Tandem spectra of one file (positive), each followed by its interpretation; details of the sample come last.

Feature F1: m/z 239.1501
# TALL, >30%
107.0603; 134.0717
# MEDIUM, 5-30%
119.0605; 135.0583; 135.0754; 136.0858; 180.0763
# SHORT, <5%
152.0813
Mass differences fit C3H9N to 180.0763. Tentative formulas, best first: C11H19N4O2+ (score 0.60, explains 57%). If C11H19N4O2+: fragments: 180.0763 C8H10N3O2+, 152.0813 C7H10N3O+, 134.0717 C7H8N3+, 119.0605 C7H7N2+, 107.0603 C6H7N2+. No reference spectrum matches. RT 15 s.

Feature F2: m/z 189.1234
# TALL, >30%
84.0811 [C5H10N+ (loss of C3H7NO3)]
# MEDIUM, 5-30%
85.0870; 112.0747 [C6H10NO+ (loss of C2H7NO2)]; 126.0935; 128.0676; 129.0994; 130.0832; 142.0879
Tentatively N-alpha-acetyllysine, CC(=O)NC(CCCCN)C(=O)O (C8H16N2O3, [M+H]+). Class: Carboxylic acids and derivatives. RT 18 s.
Structure candidates for C8H16N2O3 [M+H]+, most likely first: N-alpha-acetyllysine, CC(=O)NC(CCCCN)C(=O)O (0.58) | something else (0.42)

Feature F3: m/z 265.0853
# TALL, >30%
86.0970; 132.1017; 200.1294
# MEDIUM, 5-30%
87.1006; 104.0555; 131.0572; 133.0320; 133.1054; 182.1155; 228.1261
By mass alone: 132.1017 C6H14NO2+, 86.0970 C5H12N+. Formula: undetermined. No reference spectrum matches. RT 24 s.

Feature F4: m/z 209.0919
# TALL, >30%
118.0643 [C8H8N+ (loss of C2H5NO3)]; 120.0432; 146.0601 [C9H8NO+ (loss of CH5NO2)]
# MEDIUM, 5-30%
91.0525; 120.0813 [C8H10N+ (loss of C2H3NO3)]; 128.0500 [C9H6N+ (loss of CH7NO3)]; 132.0428; 147.0638; 149.1076; 174.0559
Tentatively Kynurenine, Nc1ccccc1C(=O)CC(N)C(=O)O (C10H12N2O3, [M+H]+). The call may need more than this one scan. RT 31 s.
Structure candidates for C10H12N2O3 [M+H]+, most likely first: Kynurenine, Nc1ccccc1C(=O)CC(N)C(=O)O (0.58) | something else (0.42)

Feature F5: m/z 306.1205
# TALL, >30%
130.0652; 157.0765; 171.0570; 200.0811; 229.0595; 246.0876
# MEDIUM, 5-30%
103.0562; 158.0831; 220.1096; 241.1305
By mass alone: 157.0765 C10H9N2+, 130.0652 C9H8N+. Formula: undetermined. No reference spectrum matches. RT 37 s.

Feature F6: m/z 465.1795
# TALL, >30%
188.0709 [C11H10NO2+]
# MEDIUM, 5-30%
144.0833 [C7H14NS+]; 146.0610; 159.0898; 184.1333 [C10H18NO2+]; 189.0736; 261.1460
# SHORT, <5%
147.0601; 185.1361 [C11H21S+]
Ion formula probably C21H29N4O6S+. RT 54 s.
Structure candidates for C21H28N4O6S [M+H]+, most likely first: CSCCC(NC(=O)C(N)CCC(=O)O)C(=O)NC(Cc1c[nH]c2ccccc12)C(=O)O (0.15) | CSCCC(N)C(=O)NC(CCC(=O)O)C(=O)NC(Cc1c[nH]c2ccccc12)C(=O)O (0.10) | something else (0.75)

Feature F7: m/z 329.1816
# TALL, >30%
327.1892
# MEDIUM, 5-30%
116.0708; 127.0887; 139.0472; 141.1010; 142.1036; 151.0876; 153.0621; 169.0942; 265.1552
By mass alone: 116.0708 C5H10NO2+. Formula: undetermined. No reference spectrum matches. RT 63 s.

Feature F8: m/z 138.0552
# TALL, >30%
92.0511; 120.0443 [C7H6NO+ (loss of H2O)]
# MEDIUM, 5-30%
92.0106; 93.0529; 121.0470; 122.0522
# SHORT, <5%
94.0527
The ion is C7H8NO2+. This scan alone may not settle the call. RT 99 s.

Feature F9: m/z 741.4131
# TALL, >30%
228.1350 [C10H18N3O3+]; 284.1247; 415.2180
# MEDIUM, 5-30%
155.0835; 243.1339 [C11H19N2O4+]; 256.1277; 397.2082; 416.2227; 514.2855; 741.4171 [C33H57N8O11+ (precursor)]
Ion formula probably C33H57N8O11+. RT 205 s.

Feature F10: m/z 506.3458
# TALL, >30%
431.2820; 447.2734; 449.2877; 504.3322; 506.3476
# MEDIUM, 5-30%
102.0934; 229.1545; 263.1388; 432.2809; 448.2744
Mass differences fit C3H9N to 447.2734. Tentative formulas, best first: C29H48NO6+ (score 0.16, explains 47%). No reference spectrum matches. RT 228 s.

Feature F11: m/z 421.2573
# TALL, >30%
183.1151; 199.1473 [C15H19+]; 209.1325 [C16H17+]; 227.1433 [C16H19O+ (loss of C8H18O5)]; 321.2216 [C23H29O+ (loss of CH8O5)]; 339.2324 [C23H31O2+ (loss of CH6O4)]; 349.2154 [C24H29O2+ (loss of H8O4)]; 367.2233; 385.2343
# MEDIUM, 5-30%
197.1315 [C15H17+]
Ion formula probably C24H37O6+. This scan alone may not settle the call. RT 251 s.

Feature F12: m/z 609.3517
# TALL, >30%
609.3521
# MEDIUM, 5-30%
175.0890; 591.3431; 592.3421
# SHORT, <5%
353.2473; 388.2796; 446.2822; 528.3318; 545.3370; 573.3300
Mass differences fit H2O to 591.3431, 2 H2O to 573.3300, CH2O2 + H2O to 545.3370. Formula: undetermined. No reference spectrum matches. RT 266 s.

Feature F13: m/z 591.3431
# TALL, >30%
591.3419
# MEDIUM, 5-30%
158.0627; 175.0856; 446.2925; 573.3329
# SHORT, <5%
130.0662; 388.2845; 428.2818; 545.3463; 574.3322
Mass differences fit H2O to 573.3329. Formula: undetermined. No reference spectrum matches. RT 270 s.

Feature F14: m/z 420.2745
# TALL, >30%
321.2197; 339.2315 [C23H31O2+ (loss of CH7NO3)]; 349.2175 [C24H29O2+ (loss of H9NO3)]; 367.2265 [C24H31O3+ (loss of 2 H2O + NH3)]; 385.2362 [C24H33O4+ (loss of H2O + NH3)]
# MEDIUM, 5-30%
197.1328 [C15H17+]; 303.2116 [C23H27+ (loss of CH11NO5)]; 322.2258; 340.2360; 369.2387
Likely Dehydrocholic acid, CC(CCC(=O)O)C1CCC2C3C(=O)CC4CC(=O)CCC4(C)C3CC(=O)C12C or a close isomer (C24H34O5, [M+NH4]+). Class: Steroids and steroid derivatives. RT 285 s.
Structure candidates for C24H34O5 [M+NH4]+, most likely first: Dehydrocholic acid, CC(CCC(=O)O)C1CCC2C3C(=O)CC4CC(=O)CCC4(C)C3CC(=O)C12C (0.35) | CC(CCC(=O)O)C1CCC2C3CC(=O)C4CC(=O)CCC4(C)C3CC(=O)C12C (0.17) | 3,12,15-Trioxo-5beta-cholan-24-oic Acid, CC(CCC(=O)O)C1CC(=O)C2C3CCC4CC(=O)CCC4(C)C3CC(=O)C12C (0.08) | CC12C(=O)CC3C(C(=O)CC4(C)CC(=O)CCC34C)C1CCC2CCCC(=O)O (0.04) | something else (0.36)

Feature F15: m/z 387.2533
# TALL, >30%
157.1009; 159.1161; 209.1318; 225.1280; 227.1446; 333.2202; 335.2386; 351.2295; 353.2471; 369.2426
The ion is C24H35O4+. Possibly formed in the source. RT 292 s.

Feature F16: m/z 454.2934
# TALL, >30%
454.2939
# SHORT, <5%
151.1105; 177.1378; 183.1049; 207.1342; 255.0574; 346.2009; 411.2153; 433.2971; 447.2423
Ion formula probably C26H41NNaO4+. Another ion of the same compound would help confirm this. RT 302 s.

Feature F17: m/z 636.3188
# TALL, >30%
166.0862 [C9H12NO2+]; 319.2412 [C24H31+]; 337.2525 [C24H33O+]; 502.3306; 503.3369 [C30H47O6+ (loss of C3H3NO3S)]
# MEDIUM, 5-30%
120.0809 [C8H10N+]; 213.1640 [C16H21+]; 227.1417; 338.2576; 520.3396 [C30H48O7+•]
C33H50NO9S+; most likely C33H49NO9S as [M+H]+. No structure assigned. Class: Steroids and steroid derivatives. RT 304 s.
Structure candidates for C33H49NO9S [M+H]+, most likely first: CC(CCC(=O)NC(Cc1ccccc1)C(=O)O)C1CCC2C3C(O)CC4CC(OS(=O)(=O)O)CCC4(C)C3CC(O)C12C (in silico) (0.16) | CC(CCC(=O)NC(Cc1ccccc1)C(=O)O)C1CCC2C3C(O)CC4CC(O)CCC4(C)C3CC(OS(=O)(=O)O)C12C (in silico) (0.06) | something else (0.78)

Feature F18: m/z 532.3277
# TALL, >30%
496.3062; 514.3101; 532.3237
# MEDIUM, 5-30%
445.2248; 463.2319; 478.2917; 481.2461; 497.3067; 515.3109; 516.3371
Mass differences fit 2 H2O to 496.3062. Formula: undetermined. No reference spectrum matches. RT 309 s.

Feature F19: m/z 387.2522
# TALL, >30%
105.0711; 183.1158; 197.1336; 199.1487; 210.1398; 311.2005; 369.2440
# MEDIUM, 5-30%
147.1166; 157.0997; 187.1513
The ion is C24H35O4+. RT 321 s.

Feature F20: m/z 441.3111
# TALL, >30%
423.3007 [C27H39N2O2+ (loss of H2O)]; 441.3109 [C27H41N2O3+ (precursor)]
# MEDIUM, 5-30%
377.2956 [C26H37N2+ (loss of CH2O2 + H2O)]; 379.3150; 424.3036
# SHORT, <5%
135.1146; 299.1968; 314.1339; 351.2783 [C24H35N2+ (loss of C3H6O3)]; 406.2984
C27H41N2O3+; most likely C27H40N2O3 as [M+H]+. No structure assigned. RT 335 s.

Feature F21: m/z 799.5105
# TALL, >30%
413.2661 [C24H38NaO4+]
# MEDIUM, 5-30%
355.2640 [C24H35O2+]; 373.2734 [C24H37O3+]; 374.2778; 391.2835 [C24H39O4+]; 392.2863; 409.1618 [C22H26NaO6+]; 409.2357; 411.2502 [C24H36NaO4+]; 414.2696
Ion formula probably C48H72NaO8+. RT 338 s.

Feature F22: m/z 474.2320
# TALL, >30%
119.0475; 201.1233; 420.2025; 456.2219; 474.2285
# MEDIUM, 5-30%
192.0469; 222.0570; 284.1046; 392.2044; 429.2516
Mass differences fit H2O to 456.2219. Formula: undetermined. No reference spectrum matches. RT 348 s.

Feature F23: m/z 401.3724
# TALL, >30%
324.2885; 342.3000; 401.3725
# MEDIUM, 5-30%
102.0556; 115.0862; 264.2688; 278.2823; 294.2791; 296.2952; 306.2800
Mass differences fit C3H9N to 342.3000. By mass alone: 115.0862 C5H11N2O+. Tentative formulas, best first: C23H49N2O3+ (score 0.18, explains 48%). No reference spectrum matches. RT 355 s.

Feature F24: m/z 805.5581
# TALL, >30%
413.2662 [C24H38NaO4+]
# MEDIUM, 5-30%
414.2688; 415.2774
# SHORT, <5%
129.1018; 217.1315
Ion formula probably C48H78NaO8+. Another ion of the same compound would help confirm this. RT 361 s.

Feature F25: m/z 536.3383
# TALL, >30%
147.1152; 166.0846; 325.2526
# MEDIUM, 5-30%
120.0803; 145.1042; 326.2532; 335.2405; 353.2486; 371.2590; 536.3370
By mass alone: 120.0803 C8H10N+. Formula: undetermined. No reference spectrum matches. RT 362 s.

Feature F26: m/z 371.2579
# TALL, >30%
161.0962 [C11H13O+]; 217.1593 [C15H21O+ (loss of C9H14O2)]; 235.1691 [C15H23O2+ (loss of C9H12O)]; 371.2576 [C24H35O3+ (precursor)]
# MEDIUM, 5-30%
147.1154; 149.0954 [C10H13O+]; 157.1003 [C12H13+]; 175.1117 [C12H15O+ (loss of C12H20O2)]; 175.1465; 353.2483 [C24H33O2+ (loss of H2O)]
[M+H]+ of C24H34O3, probably 3-oxochola-4,6-dien-24-oate, CC(CCC(=O)O)C1CCC2C3C=CC4=CC(=O)CCC4(C)C3CCC12C. Class: Steroids and steroid derivatives. RT 389 s.
Structure candidates for C24H34O3 [M+H]+, most likely first: 3-oxochola-4,6-dien-24-oate, CC(CCC(=O)O)C1CCC2C3C=CC4=CC(=O)CCC4(C)C3CCC12C (0.81) | C=CCC1CC2=CC(=O)CCC2(C)C2CCC3(C)C(CC(=O)O)CCC3C12 (0.03) | something else (0.16)

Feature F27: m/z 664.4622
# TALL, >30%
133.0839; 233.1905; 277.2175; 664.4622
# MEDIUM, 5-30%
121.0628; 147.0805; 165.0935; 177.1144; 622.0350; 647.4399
The ion is C34H66NO11+. This scan alone may not settle the call. RT 398 s.

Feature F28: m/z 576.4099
# TALL, >30%
89.0625; 133.0850 [C6H13O3+]; 147.0790; 233.1897 [C16H25O+]; 277.2164 [C18H29O2+]
# MEDIUM, 5-30%
165.0895; 177.1185; 278.2227; 447.2579 [C22H39O9+ (loss of C8H19N)]; 559.3870
Ion formula probably C30H58NO9+. RT 399 s.

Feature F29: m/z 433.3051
# TALL, >30%
130.0503 [C5H8NO3+]
# MEDIUM, 5-30%
84.0453; 105.0691 [C8H9+]; 117.0687; 133.0995; 147.0784; 147.1156; 187.1489 [C14H19+]; 203.1826; 269.2248
Probably FA 20:4 amide of glutamine, C25H40N2O4, as [M+H]+. This scan alone may not settle the call. RT 402 s.

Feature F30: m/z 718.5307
# TALL, >30%
133.0858 [C6H13O3+]; 155.1787 [C11H23+]; 177.1130 [C8H17O4+]; 243.2303; 701.5028 [C35H73O13+ (loss of NH3)]; 718.5303 [C35H76NO13+ (precursor)]
# MEDIUM, 5-30%
89.0590 [C4H9O2+]; 199.2055 [C13H27O+]; 221.1375 [C10H21O5+]; 287.2585 [C17H35O3+]
[M+NH4]+ of C35H72O13; a weak lead is CCCCCCCCCCCOCCOCCOCCOCCOCCOCCOCCOCCOCCOCCOCCOCCO or something close to it. Class: Organooxygen compounds. RT 410 s.
Structure candidates for C35H72O13 [M+NH4]+, most likely first: CCCCCCCCCCCOCCOCCOCCOCCOCCOCCOCCOCCOCCOCCOCCOCCO (0.43) | something else (0.57)

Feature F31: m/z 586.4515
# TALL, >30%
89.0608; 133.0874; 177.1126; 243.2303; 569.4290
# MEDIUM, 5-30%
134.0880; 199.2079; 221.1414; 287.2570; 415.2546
Formula: undetermined. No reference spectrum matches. RT 411 s.

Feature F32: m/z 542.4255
# TALL, >30%
89.0608; 133.0867 [C6H13O3+]; 177.1118 [C8H17O4+]; 525.4030
# MEDIUM, 5-30%
155.1789 [C11H23+]; 178.1164; 199.2074; 243.2323 [C15H31O2+]; 371.2278 [C16H35O9+ (loss of C11H25N)]; 526.4003
Ion formula probably C27H60NO9+. The call may need more than this one scan. RT 412 s.
Structure candidates for C27H56O9 [M+NH4]+, most likely first: CCCCCCCCCCCOCCOCCOCCOCCOCCOCCOCCOCCO (0.31) | something else (0.69)

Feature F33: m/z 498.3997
# TALL, >30%
89.0603 [C4H9O2+]; 133.0858 [C6H13O3+]; 177.1124 [C8H17O4+]; 327.2044; 481.3722 [C25H53O8+ (loss of NH3)]
# MEDIUM, 5-30%
199.2058 [C13H27O+]; 221.1414 [C13H19NO2+•]; 239.1496 [C10H23O6+]; 265.1585; 283.1787
[M+NH4]+ of C25H52O8; a weak lead is CCCCCCCCCCCOCCOCCOCCOCCOCCOCCOCCO or something close to it. RT 412 s.
Structure candidates for C25H52O8 [M+NH4]+, most likely first: CCCCCCCCCCCOCCOCCOCCOCCOCCOCCOCCO (0.51) | something else (0.49)

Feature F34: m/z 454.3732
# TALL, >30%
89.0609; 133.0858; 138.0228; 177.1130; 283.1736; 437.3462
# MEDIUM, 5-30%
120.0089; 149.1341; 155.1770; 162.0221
Ion formula probably C23H52NO7+. RT 413 s.

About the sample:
Organism: Mus musculus
Acquired on: impact
Material: caecum tissue
Method: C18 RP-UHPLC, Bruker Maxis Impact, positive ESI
Extract: methanol-water (1:1)
Health: healthy
Data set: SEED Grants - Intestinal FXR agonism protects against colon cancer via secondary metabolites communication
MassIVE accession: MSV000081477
